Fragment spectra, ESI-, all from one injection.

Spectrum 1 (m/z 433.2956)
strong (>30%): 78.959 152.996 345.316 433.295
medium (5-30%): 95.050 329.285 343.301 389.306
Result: Losses from the precursor: CO2 to 389.306. Fragments with one fitting formula: 95.050 C6H7O-.

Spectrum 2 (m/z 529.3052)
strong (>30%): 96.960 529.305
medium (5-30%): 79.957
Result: C24H49O10S-; most likely C24H50O10S as [M-H]-. No structure assigned. Class: Organic sulfuric acids and derivatives. Confidence 0.97.
Possible structures for C24H50O10S [M-H]- (probability): CCCCCCCCCCCCOCCOCCOCCOCCOCCOCCOS(=O)(=O)O, p=48%; not listed, p=52%
Assigned peaks: 96.960: HO4S-; 529.305: C24H49O10S- (precursor)

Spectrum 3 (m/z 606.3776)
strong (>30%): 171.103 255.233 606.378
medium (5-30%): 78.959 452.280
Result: Tentatively the lipid PE 25:1;O (C30H58NO9P, [M-H]-). Confidence 0.61.
Assigned peaks: 78.959: O3P-; 171.103: C9H15O3-; 255.233: C16H31O2-; 452.280: C21H43NO7P-; 606.378: C30H57NO9P- (precursor)

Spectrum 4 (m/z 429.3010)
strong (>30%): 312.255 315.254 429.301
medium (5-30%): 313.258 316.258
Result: Ion formula C27H41O4-; adduct and structure open. This scan alone may not settle the call.

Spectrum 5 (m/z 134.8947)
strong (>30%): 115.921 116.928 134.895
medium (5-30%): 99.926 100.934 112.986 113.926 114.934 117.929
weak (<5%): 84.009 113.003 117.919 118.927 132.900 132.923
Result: Reads as inorganic or metal-containing ion. Confidence 0.80.

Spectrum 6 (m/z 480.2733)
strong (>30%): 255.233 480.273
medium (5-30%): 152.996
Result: C22H43NO8P-; most likely C22H44NO8P as [M-H]-. No structure assigned. Class: Glycerophospholipids. Confidence 0.98.
Possible structures for C22H44NO8P [M-H]- (probability): CCCCCCCCCCCCCCCC(=O)OCC(O)COP(=O)(O)OCCNC=O (in silico), p=10%; CCCCCCCCCCCCCCCC(=O)OCC(COP(=O)(O)OCCN)OC=O (in silico), p=7%; not listed, p=83%
Assigned peaks: 152.996: C3H6O5P-; 255.233: C16H31O2-; 480.273: C22H43NO8P- (precursor)

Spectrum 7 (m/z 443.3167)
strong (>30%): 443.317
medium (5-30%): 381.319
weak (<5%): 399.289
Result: Ion formula probably C28H43O4-.

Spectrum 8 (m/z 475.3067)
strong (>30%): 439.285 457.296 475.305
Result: C28H43O6-; most likely C28H44O6 as [M-H]-. No structure assigned. Class: Steroids and steroid derivatives. Confidence 0.76.
Assigned peaks: 439.285: C28H39O4-; 457.296: C28H41O5-; 475.305: C28H43O6- (precursor)

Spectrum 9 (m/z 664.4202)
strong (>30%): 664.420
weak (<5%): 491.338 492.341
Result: Tentatively the lipid PC 25:1;O2 (C33H64NO10P, [M-H]-). This scan alone may not settle the call. Confidence 0.53.

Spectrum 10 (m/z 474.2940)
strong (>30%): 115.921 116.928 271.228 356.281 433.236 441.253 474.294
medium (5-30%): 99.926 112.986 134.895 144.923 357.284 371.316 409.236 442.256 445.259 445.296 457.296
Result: Ion formula C28H41O6-; adduct and structure open. The selected precursor is its M+1 isotope peak.

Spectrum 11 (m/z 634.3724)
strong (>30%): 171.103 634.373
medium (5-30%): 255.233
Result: C31H57NO10P-; most likely C31H58NO10P as [M-H]-. No structure assigned. Class: Glycerophospholipids. Confidence 0.99.
Possible structures for C31H58NO10P [M-H]- (probability): CCCCCCCCCCCCCCCC(=O)OCC(COP(=O)(O)OCCNC=O)OC(=O)CCCCCCCC=O (in silico), p=10%; not listed, p=90%
Assigned peaks: 171.103: C9H15O3-; 255.233: C16H31O2-; 634.373: C31H57NO10P- (precursor)

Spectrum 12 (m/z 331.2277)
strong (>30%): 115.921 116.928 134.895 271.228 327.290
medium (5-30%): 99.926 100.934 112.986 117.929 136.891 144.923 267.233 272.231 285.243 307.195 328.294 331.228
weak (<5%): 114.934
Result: C21H31O3-; most likely C21H32O3 as [M-H]-. No structure assigned. Some main peaks are unassigned, so the spectrum may be mixed.

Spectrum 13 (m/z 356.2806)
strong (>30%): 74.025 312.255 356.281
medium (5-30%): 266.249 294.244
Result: [M-H]- of C20H39NO4; probably Thr-C16:0, CCCCCCCCCCCCCCCC(=O)NC(C(=O)O)C(C)O or a near isomer. Class: Carboxylic acids and derivatives. Confidence 0.84.
Possible structures for C20H39NO4 [M-H]- (probability): Thr-C16:0, CCCCCCCCCCCCCCCC(=O)NC(C(=O)O)C(C)O, p=84%; not listed, p=16%
Assigned peaks: 74.025: C2H4NO2-; 266.249: C17H32NO-; 294.244: C18H32NO2-; 312.255: C18H34NO3-; 356.281: C20H38NO4- (precursor)

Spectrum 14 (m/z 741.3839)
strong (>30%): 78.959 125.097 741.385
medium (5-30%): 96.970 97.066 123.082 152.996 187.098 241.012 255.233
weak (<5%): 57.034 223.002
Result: Probably PI 25:1;O2, C34H63O15P, as [M-H]-. Confidence 0.88.
Assigned peaks: 57.034: C3H5O-; 78.959: O3P-; 96.970: H2O4P-; 97.066: C6H9O-; 123.082: C8H11O-; 125.097: C8H13O-; 152.996: C3H6O5P-; 187.098: C9H15O4-; 223.002: C6H8O7P-; 241.012: C6H10O8P-; 255.233: C16H31O2-; 741.385: C34H62O15P- (precursor)

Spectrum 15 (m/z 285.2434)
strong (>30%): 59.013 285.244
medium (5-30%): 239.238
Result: Ion formula C17H33O3-; adduct and structure open. Class: Fatty Acyls. Confidence 1.00.
Assigned peaks: 59.013: C2H3O2-; 239.238: C16H31O-; 285.244: C17H33O3- (precursor)
